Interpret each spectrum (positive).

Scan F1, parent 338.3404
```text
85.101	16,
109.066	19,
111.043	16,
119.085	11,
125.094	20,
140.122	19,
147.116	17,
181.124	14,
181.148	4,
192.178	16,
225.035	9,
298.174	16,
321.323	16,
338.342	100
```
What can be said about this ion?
Tentative composition C22H44NO+. This scan alone may not settle the call. Retention 9.5 min.

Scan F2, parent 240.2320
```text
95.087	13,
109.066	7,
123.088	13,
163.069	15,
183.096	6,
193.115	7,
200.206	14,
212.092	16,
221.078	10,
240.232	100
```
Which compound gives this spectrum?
Tentative composition C15H30NO+. This scan alone may not settle the call. Retention 9.4 min.

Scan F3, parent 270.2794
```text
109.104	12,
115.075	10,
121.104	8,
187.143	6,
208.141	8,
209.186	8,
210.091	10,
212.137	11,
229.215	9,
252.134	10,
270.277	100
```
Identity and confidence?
Tentative composition C17H36NO+. This scan alone may not settle the call. Retention 9.3 min.

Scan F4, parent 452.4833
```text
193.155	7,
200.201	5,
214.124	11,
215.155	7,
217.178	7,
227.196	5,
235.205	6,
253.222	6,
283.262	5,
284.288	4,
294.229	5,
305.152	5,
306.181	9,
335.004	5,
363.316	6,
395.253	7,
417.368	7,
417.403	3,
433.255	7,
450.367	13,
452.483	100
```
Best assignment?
Tentative composition C30H62NO+. This scan alone may not settle the call. Retention 9.3 min.

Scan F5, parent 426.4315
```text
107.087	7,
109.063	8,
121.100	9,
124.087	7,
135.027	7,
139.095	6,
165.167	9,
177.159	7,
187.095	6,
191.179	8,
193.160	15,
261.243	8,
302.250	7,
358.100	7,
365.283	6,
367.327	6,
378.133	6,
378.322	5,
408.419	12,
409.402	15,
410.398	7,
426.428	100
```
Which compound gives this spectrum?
Neutral losses: H2O to 408.419. Tentative composition C27H56NO2+. This scan alone may not settle the call. Retention 9.4 min.

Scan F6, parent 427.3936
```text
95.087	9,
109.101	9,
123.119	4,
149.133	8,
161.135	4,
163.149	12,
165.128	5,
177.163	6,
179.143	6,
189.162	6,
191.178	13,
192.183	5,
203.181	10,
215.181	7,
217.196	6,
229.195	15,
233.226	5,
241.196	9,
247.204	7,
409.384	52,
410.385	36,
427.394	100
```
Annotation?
Neutral losses: H2O to 409.384. Tentatively obtusifoliol, C=C(CCC(C)C1CCC2(C)C3=C(CCC12C)C1(C)CCC(O)C(C)C1CC3)C(C)C or a related isomer (C30H50O, [M+H]+). (p = 0.51). Retention 9.6 min.
Possible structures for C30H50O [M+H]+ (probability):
  obtusifoliol, C=C(CCC(C)C1CCC2(C)C3=C(CCC12C)C1(C)CCC(O)C(C)C1CC3)C(C)C (39%)
  lanosterol, CC(C)=CCCC(C)C1CCC2(C)C3=C(CCC12C)C1(C)CCC(O)C(C)(C)C1CC3 (11%)
  Citrostadienol, CC=C(CCC(C)C1CCC2C3=CCC4C(C)C(O)CCC4(C)C3CCC21C)C(C)C (11%)
  cycloartenol, CC(C)=CCCC(C)C1CCC2(C)C3CCC4C(C)(C)C(O)CCC45CC35CCC12C (4%)
  CC=C(CCC(C)C1CCC2(C)C3=C(CCC12C)C1(C)CCC(O)CC1CC3)C(C)C (in silico) (3%)
  none of these (32%)

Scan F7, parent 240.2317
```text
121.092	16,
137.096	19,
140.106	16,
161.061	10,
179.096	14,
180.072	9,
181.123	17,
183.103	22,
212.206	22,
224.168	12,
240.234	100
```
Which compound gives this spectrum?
Ion formula C15H30NO+; adduct and structure open. This scan alone may not settle the call. Retention 9.3 min.

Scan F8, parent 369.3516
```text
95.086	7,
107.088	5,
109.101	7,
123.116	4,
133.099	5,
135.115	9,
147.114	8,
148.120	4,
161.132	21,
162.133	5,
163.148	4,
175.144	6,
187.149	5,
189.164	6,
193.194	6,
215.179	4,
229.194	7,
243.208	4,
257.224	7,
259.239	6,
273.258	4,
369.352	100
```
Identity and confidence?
[M+H-H2O]+ of C27H46O; probably Cholesterol, CC(C)CCCC(C)C1CCC2C3CC=C4CC(O)CCC4(C)C3CCC12C or a near isomer. Likely class: Steroids and steroid derivatives. (p = 0.82). Retention 9.6 min.
Possible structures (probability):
  Cholesterol, CC(C)CCCC(C)C1CCC2C3CC=C4CC(O)CCC4(C)C3CCC12C as [M+H-H2O]+ (40%)
  CCCCCCC(C)C1CCC2C3CC=C4CC(O)CCC4(C)C3CCC12C as [M+H-H2O]+ (8%)
  CC(C)CCCC(C)C1CCC2C3CC=C4CCCC(O)C4(C)C3CCC12C as [M+H-H2O]+ (7%)
  CC(CCC(C)(C)C)C1CCC2C3CC=C4CC(O)CCC4(C)C3CCC12C as [M+H-H2O]+ (5%)
  5beta-cholestane-3alpha,7alpha-diol, CC(C)CCCC(C)C1CCC2C3C(O)CC4CC(O)CCC4(C)C3CCC12C as [M+H-2H2O]+ (5%)
  none of these (35%)

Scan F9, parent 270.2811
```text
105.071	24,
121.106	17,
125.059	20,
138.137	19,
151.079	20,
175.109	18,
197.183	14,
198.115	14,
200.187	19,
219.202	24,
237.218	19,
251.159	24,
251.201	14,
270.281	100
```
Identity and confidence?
Tentative composition C17H36NO+. This scan alone may not settle the call. Much of the strong signal is not assigned to this ion. Retention 9.4 min.

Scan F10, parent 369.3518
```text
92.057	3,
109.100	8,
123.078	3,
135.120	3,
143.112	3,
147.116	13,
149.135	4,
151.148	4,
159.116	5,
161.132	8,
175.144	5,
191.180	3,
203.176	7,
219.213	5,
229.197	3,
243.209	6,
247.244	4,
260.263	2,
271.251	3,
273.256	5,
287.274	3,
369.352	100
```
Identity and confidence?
Ion formula C27H45+; adduct and structure open. Retention 9.6 min.

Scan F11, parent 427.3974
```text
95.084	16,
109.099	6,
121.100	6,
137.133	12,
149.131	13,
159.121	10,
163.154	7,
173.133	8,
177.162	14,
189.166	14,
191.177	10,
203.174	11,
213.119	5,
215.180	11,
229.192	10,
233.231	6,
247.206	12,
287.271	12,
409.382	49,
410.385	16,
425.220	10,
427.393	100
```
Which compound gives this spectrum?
Low-mass fragments fit 173.133 C13H17+, 163.154 C6H19N4O+, 137.133 C10H17+. Retention 9.6 min.

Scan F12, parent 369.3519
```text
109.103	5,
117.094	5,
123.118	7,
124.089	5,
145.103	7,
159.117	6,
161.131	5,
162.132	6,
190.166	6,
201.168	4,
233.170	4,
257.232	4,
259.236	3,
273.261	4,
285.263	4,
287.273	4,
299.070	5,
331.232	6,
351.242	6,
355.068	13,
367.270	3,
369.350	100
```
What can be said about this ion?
Ion formula C27H45+; adduct and structure open. This scan alone may not settle the call. Retention 9.6 min.

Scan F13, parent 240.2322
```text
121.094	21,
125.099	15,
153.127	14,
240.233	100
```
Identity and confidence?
Tentative composition C15H30NO+. Retention 9.4 min.

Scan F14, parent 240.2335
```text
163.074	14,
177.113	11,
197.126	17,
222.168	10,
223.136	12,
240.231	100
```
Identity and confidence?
Tentative composition C15H30NO+. This scan alone may not settle the call. Retention 9.4 min.

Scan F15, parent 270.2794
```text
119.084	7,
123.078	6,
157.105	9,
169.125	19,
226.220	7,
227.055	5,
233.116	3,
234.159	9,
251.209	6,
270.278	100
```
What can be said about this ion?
Tentative composition C17H36NO+. This scan alone may not settle the call. Retention 9.3 min.

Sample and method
Source: Homo sapiens
Instrument: maXis
Preparation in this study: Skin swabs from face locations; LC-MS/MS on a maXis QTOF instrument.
Run details: treatment: Colgate facial cleanser; time: day 1, 4 hours after first use; material: facial skin swab
Data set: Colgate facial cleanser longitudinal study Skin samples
Tags: Facial cleanser, skin, temporal
